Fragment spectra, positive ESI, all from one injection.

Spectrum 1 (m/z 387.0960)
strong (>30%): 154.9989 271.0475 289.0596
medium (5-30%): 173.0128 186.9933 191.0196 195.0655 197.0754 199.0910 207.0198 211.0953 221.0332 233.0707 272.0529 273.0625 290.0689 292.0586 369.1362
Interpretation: Tentative formulas, best first: C14H19N4O7S+ (score 0.09, explains 96%). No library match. Retention time: 33 s.

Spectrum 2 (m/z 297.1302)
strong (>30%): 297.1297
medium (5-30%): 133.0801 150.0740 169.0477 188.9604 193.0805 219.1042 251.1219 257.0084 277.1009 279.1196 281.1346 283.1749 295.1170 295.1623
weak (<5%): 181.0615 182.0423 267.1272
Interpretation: Mass differences fit H2O to 279.1196, CH2O2 to 251.1219. Formula: undetermined. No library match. Retention time: 130 s.

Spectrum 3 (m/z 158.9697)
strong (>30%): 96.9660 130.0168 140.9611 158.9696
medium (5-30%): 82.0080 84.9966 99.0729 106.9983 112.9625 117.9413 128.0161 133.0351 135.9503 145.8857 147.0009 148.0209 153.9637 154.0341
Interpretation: Formula: undetermined. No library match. Retention time: 12 s.

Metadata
Organism or sample type: Homo sapiens
Acquired on: maXis
Sample metadata: material: skin; clinical group: healthy
Data set: DrugMetabolism
Keywords: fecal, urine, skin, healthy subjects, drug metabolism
